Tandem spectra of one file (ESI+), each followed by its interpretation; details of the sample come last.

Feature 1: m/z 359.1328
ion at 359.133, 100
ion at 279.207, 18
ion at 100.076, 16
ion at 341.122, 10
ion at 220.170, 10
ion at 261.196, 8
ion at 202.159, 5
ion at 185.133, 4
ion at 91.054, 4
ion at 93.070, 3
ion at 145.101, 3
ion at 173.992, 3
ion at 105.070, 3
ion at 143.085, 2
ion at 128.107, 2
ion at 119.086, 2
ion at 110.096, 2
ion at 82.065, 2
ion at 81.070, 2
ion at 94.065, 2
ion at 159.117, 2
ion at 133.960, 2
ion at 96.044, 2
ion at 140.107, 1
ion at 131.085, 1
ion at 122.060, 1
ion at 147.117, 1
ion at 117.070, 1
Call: Ion formula probably C16H23O9+. This scan alone may not settle the call. Observed at 4.4 min.

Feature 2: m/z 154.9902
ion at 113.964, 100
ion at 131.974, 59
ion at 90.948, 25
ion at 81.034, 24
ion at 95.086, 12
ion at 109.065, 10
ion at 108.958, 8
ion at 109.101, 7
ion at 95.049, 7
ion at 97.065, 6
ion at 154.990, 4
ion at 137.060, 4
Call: Reads as iron adduct ion (FeC4H7N2O+). Observed at 4.6 min.

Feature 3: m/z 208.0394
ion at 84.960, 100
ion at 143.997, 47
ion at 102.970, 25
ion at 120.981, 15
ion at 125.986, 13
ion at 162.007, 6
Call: Reads as calcium adduct ion (CaC7H10N3O2+). Observed at 4.3 min.

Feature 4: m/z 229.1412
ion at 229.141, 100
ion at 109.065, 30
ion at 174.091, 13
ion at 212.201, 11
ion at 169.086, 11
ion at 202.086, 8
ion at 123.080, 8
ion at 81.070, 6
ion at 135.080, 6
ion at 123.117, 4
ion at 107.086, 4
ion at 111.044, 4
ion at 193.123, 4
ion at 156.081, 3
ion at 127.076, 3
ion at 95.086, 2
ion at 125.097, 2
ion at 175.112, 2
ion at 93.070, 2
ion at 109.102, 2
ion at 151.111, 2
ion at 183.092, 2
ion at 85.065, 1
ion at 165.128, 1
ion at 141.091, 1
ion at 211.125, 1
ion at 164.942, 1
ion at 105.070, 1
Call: Composition C10H22NaO4+; not identified further. This ion alone may not settle the call. Observed at 5.3 min.

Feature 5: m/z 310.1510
ion at 310.151, 100 (precursor)
ion at 208.120, 54 (C9H14N5O+)
ion at 250.130, 26 (C11H16N5O2+ (C2H4O2 lost))
ion at 181.072, 5 (C7H9N4O2+)
Call: Ion formula probably C13H20N5O4+. Observed at 4.2 min.

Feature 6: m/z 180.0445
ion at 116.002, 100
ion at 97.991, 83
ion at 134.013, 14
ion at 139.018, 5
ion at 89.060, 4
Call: Reads as calcium adduct ion (CaC6H10N3O+). Observed at 4.9 min.

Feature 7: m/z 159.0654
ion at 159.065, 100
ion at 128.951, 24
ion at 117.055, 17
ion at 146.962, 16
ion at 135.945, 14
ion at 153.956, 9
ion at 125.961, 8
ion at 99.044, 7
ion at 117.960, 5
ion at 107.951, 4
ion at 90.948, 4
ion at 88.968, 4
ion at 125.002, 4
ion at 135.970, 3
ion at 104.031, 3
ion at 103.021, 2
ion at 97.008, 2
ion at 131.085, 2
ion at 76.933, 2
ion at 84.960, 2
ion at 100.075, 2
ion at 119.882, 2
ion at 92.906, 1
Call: Ion formula probably C7H11O4+. This scan alone may not settle the call. Observed at 5.0 min.

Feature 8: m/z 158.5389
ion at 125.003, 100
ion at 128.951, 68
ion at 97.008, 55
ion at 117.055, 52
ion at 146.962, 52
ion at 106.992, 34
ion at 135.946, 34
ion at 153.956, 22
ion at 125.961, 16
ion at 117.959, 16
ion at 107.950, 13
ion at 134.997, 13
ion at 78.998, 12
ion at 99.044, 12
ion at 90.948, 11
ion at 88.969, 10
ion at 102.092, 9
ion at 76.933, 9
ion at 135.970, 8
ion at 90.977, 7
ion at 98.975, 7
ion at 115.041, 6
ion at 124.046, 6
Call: Reads as inorganic or metal-containing ion. Observed at 5.0 min.

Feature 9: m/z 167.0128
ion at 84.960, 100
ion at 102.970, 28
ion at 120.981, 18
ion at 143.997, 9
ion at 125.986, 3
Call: Reads as inorganic or metal-containing ion. Observed at 4.3 min.

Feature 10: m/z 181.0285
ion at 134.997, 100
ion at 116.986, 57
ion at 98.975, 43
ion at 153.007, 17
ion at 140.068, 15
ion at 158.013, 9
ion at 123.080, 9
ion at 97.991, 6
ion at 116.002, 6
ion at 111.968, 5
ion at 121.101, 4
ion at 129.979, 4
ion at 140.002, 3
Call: Reads as inorganic or metal-containing ion. Observed at 5.0 min.

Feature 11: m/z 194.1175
ion at 194.118, 100 (precursor)
ion at 135.044, 54 (C8H7O2+ (C3H9N lost))
ion at 177.113, 27
ion at 107.049, 4 (C7H7O+ (C4H9NO lost))
ion at 111.969, 2
ion at 170.973, 2
Call: Composition C11H16NO2+; not identified further. This scan alone may not settle the call. Observed at 4.5 min.

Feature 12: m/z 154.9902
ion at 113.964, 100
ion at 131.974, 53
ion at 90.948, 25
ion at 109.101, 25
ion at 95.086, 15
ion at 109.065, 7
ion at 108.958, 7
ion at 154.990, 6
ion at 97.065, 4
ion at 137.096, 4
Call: Reads as iron adduct ion (FeC4H7N2O+). Observed at 5.2 min.

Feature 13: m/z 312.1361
ion at 312.136, 100 (precursor)
ion at 164.107, 21 (C10H14NO+)
ion at 294.126, 19 (C17H21KNO+ (H2O lost))
ion at 134.097, 4 (C9H12N+)
ion at 288.927, 4
ion at 162.091, 2 (C10H12NO+)
ion at 186.149, 2 (C10H20NO2+)
ion at 271.115, 2
ion at 310.118, 1
ion at 149.023, 1
ion at 276.233, 1
ion at 294.241, 1
ion at 168.139, 1 (C10H18NO+)
ion at 294.207, 1
ion at 260.932, 1
ion at 243.055, 1
ion at 276.116, 1 (C17H19KN+ (2 H2O lost))
ion at 152.107, 1 (C9H14NO+)
ion at 112.112, 1
ion at 106.065, 1
ion at 303.770, 1
ion at 131.026, 1
ion at 174.018, 1
ion at 135.104, 1
Call: Ion formula probably C17H23KNO2+. This ion alone may not settle the call. Observed at 4.3 min.

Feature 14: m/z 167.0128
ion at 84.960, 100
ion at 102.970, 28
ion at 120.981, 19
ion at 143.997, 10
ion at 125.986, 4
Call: Reads as inorganic or metal-containing ion. Observed at 5.1 min.

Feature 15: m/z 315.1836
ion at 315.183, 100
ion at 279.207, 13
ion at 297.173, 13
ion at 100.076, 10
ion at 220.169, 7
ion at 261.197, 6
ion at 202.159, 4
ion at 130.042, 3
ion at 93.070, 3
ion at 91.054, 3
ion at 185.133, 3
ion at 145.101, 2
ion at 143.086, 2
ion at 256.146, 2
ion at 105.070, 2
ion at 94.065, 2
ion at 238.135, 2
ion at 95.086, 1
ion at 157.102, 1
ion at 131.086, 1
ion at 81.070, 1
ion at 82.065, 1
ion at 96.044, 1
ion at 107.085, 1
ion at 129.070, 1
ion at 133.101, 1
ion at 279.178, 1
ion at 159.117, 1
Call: Mass differences fit H2O to 297.173, HCl to 279.207. Small ions: 159.117 C12H15+, 157.102 C12H13+, 145.101 C11H13+, 143.086 C11H11+, 133.101 C10H13+, 131.086 C10H11+, 129.070 C10H9+, 107.085 C8H11+, 105.070 C8H9+, 100.076 C5H10NO+, 96.044 C5H6NO+, 95.086 C7H11+, 94.065 C6H8N+, 93.070 C7H9+, 91.054 C7H7+, 82.065 C5H8N+, 81.070 C6H9+. Formula candidates: C16H28ClN2O2+ 0.20. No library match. Observed at 4.3 min.

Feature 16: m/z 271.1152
ion at 271.116, 100 (precursor)
ion at 197.078, 64 (C8H14NaO4+ (C3H6O2 lost))
ion at 123.041, 30 (C5H8NaO2+)
ion at 137.057, 17 (C6H10NaO2+)
ion at 125.021, 13 (C4H6NaO3+)
ion at 114.103, 12
ion at 194.154, 10
ion at 98.060, 8
ion at 212.071, 8
ion at 141.091, 6 (C8H13O2+)
ion at 236.176, 6
ion at 111.080, 6 (C7H11O+)
ion at 212.164, 6
ion at 139.075, 5 (C8H11O2+)
ion at 99.044, 5 (C5H7O2+)
ion at 147.117, 5
ion at 193.122, 5
ion at 83.011, 5 (C2H4NaO2+)
ion at 123.080, 5 (C8H11O+)
ion at 253.135, 5
ion at 121.101, 5 (C9H13+)
ion at 137.095, 5 (C9H13O+)
ion at 253.194, 4
ion at 140.082, 4
ion at 152.108, 4
Call: Ion formula probably C11H20NaO6+. Observed at 4.3 min.

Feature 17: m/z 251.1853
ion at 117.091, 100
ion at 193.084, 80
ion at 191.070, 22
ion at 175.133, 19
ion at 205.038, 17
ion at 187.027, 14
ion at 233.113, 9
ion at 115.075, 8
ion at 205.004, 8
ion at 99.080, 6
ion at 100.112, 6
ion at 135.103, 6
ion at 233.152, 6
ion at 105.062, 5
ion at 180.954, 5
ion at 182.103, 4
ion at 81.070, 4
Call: Composition C12H27O5+; not identified further. This scan alone may not settle the call. Observed at 4.6 min.

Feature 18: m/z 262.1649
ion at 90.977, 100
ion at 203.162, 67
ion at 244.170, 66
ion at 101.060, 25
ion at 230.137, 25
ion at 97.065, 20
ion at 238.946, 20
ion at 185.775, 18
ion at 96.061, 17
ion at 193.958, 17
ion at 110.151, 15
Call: Ion formula probably C12H24NO5+. This ion alone may not settle the call. Observed at 4.6 min.

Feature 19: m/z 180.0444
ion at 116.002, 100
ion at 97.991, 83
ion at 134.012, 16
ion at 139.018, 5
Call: Reads as calcium adduct ion (CaC6H10N3O+). Observed at 4.6 min.

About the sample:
Source given for the study: environmental samples
Mass spectrometer: Q Exactive
This injection: setting: oxycline; method: C18 reverse phase, Q Exactive, positive ESI; extract: solid phase extraction (PPL), methanol; material: dissolved organic matter from seawater (PPL extract)
Study: Lab ETNP 2017 and 2018
